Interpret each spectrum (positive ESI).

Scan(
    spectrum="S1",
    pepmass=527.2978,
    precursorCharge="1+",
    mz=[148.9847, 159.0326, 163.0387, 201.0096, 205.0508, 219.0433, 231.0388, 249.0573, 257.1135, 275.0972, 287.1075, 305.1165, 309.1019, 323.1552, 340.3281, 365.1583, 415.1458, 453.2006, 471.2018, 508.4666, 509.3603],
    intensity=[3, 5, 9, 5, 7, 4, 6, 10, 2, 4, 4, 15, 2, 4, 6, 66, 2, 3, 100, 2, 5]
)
Ion formula probably C31H43O7+. A better scan would help confirm this. Some main peaks are unassigned, so the spectrum may be mixed. It comes off at 27.7 min.

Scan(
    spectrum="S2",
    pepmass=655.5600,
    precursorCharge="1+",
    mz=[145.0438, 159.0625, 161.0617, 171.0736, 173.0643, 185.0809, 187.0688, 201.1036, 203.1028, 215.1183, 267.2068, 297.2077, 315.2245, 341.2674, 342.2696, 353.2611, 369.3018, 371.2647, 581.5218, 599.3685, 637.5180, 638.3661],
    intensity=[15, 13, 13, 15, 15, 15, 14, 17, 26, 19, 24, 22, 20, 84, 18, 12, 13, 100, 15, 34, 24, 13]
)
Ion formula probably C43H75O4+. A better scan would help confirm this. Some main peaks are unassigned, so the spectrum may be mixed. It comes off at 27.7 min.

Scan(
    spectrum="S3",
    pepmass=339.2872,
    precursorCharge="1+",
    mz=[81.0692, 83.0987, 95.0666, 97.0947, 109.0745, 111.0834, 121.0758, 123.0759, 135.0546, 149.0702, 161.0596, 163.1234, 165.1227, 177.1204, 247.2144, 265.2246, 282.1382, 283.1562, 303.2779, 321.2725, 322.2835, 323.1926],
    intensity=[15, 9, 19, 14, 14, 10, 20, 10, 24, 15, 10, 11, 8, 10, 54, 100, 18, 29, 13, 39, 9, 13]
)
Composition C21H39O3+; not identified further. A better scan would help confirm this. Some main peaks are unassigned, so the spectrum may be mixed. It comes off at 27.8 min.

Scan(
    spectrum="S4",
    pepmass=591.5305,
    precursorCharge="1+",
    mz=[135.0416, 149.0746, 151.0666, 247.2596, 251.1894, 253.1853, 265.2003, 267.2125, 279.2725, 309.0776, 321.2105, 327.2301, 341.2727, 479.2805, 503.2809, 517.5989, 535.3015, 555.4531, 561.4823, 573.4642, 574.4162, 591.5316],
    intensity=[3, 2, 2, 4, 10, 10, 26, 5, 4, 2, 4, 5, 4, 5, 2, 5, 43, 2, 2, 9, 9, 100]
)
Composition C38H71O4+; not identified further. A better scan would help confirm this. It comes off at 27.8 min.

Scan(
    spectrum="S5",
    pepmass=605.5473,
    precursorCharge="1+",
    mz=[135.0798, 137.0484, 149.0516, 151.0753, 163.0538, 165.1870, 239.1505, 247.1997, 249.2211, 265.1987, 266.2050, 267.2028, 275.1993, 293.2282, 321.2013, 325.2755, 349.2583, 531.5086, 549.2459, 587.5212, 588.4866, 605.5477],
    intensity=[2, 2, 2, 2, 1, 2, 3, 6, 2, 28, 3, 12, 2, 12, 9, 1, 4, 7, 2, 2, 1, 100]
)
Composition C39H73O4+; not identified further. A better scan would help confirm this. It comes off at 27.9 min.

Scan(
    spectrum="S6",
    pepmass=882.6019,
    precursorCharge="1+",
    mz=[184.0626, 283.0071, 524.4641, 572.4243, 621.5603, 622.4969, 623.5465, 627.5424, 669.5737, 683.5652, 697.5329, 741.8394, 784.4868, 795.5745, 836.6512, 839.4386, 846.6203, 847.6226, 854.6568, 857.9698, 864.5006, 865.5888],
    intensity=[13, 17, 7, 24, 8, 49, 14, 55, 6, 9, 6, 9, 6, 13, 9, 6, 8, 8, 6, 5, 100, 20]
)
Ion formula probably C45H89NO13P+. Another ion of the same compound would help confirm this. Estimated probability 0.69. It comes off at 27.9 min.
Peaks:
697.5329: C37H78O9P+
627.5424: C38H76O4P+
572.4243: C28H63NO8P+
524.4641: C32H62NO4+
283.0071: C11H7O9+

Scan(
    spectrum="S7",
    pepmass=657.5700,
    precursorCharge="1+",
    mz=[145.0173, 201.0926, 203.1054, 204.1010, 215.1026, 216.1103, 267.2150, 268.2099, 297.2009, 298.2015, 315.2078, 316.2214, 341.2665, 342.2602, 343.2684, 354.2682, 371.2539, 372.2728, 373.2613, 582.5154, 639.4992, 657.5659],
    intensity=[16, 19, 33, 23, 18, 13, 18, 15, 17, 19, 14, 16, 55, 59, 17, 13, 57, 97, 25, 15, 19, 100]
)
Ion formula probably C43H75O4+. What was isolated is the M+2 isotope of that ion. It comes off at 27.9 min.

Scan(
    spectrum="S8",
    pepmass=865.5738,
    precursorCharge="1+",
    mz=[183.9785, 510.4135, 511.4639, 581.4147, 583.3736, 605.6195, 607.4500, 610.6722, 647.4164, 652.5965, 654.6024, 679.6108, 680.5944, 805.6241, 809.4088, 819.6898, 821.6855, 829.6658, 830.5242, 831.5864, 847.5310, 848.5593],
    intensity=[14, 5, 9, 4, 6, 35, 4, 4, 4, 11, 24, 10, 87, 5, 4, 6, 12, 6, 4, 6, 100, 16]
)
Ion formula probably C45H86O13P+. Another ion of the same compound would help confirm this. Estimated probability 0.54. It comes off at 28.0 min.
Peaks:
605.6195: C41H81O2+
581.4147: C30H62O8P+

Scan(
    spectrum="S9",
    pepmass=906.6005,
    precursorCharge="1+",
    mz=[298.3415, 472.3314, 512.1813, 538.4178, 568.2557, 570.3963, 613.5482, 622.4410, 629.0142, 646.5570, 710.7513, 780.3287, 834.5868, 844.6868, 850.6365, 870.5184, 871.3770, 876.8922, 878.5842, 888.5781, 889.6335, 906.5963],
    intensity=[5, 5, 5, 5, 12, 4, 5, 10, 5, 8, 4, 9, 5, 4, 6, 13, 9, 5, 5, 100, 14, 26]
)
Ion formula probably C47H89NO13P+. Another ion of the same compound would help confirm this. It comes off at 28.1 min.

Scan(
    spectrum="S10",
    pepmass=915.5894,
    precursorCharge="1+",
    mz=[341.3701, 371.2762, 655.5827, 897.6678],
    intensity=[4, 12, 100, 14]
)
A weak lead: PI 40:4, C49H87O13P, [M+H]+. A better scan would help confirm this. Estimated probability 0.68. It comes off at 28.1 min.
Peaks:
655.5827: C40H79O6+
371.2762: C21H39O5+

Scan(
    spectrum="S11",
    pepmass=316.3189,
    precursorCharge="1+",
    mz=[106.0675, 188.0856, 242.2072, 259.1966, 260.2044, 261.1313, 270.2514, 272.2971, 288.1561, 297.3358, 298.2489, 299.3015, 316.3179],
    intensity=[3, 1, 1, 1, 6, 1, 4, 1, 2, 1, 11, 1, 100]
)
Ion formula probably C19H42NO2+. A better scan would help confirm this. It comes off at 28.1 min.

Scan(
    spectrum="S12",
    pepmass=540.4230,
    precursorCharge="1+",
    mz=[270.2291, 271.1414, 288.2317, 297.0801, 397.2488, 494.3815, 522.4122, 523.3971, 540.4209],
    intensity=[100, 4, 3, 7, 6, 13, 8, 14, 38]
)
Ion formula probably C31H58NO6+. A better scan would help confirm this. Some main peaks are unassigned, so the spectrum may be mixed. It comes off at 28.1 min.

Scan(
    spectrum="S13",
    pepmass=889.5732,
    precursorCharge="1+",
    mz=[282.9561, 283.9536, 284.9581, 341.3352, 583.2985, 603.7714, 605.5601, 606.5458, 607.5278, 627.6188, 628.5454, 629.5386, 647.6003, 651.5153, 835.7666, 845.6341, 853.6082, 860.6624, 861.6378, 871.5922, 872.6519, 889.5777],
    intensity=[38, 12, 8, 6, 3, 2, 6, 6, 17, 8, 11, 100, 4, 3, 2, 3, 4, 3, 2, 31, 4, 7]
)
A weak lead: PI 38:3, C47H85O13P, [M+H]+. Estimated probability 0.65. It comes off at 28.1 min.
Peaks:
889.5777: C47H86O13P+ precursor
607.5278: C38H71O5+

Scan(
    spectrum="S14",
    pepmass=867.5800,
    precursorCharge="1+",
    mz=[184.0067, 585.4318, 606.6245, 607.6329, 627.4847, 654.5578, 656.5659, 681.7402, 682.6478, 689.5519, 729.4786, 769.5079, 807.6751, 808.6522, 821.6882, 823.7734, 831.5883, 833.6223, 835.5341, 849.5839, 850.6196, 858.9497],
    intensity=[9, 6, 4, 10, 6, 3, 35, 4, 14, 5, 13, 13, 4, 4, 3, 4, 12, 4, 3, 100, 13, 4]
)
Ion formula probably C47H84N2O10P+. Another ion of the same compound would help confirm this. Some main peaks are unassigned, so the spectrum may be mixed. It comes off at 28.2 min.

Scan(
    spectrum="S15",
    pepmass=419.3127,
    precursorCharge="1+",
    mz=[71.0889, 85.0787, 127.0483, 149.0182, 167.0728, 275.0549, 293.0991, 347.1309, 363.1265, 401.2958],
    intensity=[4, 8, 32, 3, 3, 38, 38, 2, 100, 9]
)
Composition C26H43O4+; not identified further. A better scan would help confirm this. Some main peaks are unassigned, so the spectrum may be mixed. It comes off at 28.3 min.

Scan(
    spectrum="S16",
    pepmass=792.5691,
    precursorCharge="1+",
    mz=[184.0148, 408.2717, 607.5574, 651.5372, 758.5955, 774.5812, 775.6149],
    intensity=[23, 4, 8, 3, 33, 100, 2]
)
Ion formula probably C42H83NO10P+. A better scan would help confirm this. Some main peaks are unassigned, so the spectrum may be mixed. It comes off at 28.3 min.

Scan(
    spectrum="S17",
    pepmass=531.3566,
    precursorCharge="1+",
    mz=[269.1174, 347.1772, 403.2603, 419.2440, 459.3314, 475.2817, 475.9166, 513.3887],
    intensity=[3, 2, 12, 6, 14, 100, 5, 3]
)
Ion formula probably C32H52O4P+. A better scan would help confirm this. Some main peaks are unassigned, so the spectrum may be mixed. It comes off at 28.5 min.

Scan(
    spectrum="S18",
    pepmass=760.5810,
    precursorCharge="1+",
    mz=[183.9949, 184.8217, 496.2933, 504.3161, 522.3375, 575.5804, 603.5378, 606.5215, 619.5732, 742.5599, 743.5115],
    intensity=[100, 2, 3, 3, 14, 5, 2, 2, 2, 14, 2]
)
Ion formula probably C42H83NO8P+. A better scan would help confirm this. It comes off at 28.5 min.

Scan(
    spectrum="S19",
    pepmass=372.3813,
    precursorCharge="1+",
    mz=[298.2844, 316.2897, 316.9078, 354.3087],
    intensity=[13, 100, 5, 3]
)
Ion formula probably C23H50NO2+. A better scan would help confirm this. Some main peaks are unassigned, so the spectrum may be mixed. It comes off at 28.6 min.

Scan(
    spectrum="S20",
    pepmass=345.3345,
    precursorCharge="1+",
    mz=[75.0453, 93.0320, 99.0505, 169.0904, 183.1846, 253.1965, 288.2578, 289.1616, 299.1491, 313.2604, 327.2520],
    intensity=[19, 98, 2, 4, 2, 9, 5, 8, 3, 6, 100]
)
Ion formula probably C21H45O3+. A better scan would help confirm this. It comes off at 28.7 min.

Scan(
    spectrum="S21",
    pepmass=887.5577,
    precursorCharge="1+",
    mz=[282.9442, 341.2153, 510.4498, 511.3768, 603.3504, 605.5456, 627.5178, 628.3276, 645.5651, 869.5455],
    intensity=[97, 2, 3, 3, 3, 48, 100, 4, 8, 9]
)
Ion C45H85NaO13P+, likely [M+Na]+ of C45H85O13P; structure open. Likely class: Glycerophospholipids. A better scan would help confirm this. Estimated probability 0.91. It comes off at 28.7 min.
Peaks:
869.5455: C45H83NaO12P+ (H2O lost)
627.5178: C37H71O7+
282.9442: C4H5NaO11P+

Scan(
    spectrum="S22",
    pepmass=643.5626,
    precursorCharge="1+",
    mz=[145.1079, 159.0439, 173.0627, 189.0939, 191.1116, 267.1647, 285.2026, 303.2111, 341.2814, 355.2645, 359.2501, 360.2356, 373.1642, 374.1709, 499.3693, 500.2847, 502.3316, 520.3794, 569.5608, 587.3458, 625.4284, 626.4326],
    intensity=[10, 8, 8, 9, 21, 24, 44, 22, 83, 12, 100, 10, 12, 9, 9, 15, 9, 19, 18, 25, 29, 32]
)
Ion formula probably C42H75O4+. A better scan would help confirm this. It comes off at 28.7 min.

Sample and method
Organism or sample type: Homo sapiens
Mass spectrometer: LTQ Orbitrap Velos
Preparation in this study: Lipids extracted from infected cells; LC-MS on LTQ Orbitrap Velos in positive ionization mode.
Material: cells
Treatment: icSARS-CoV infection
Dose: MOI 5
Time: 72 h post-infection
Method: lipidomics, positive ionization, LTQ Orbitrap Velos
Strain: 2B4
Dataset: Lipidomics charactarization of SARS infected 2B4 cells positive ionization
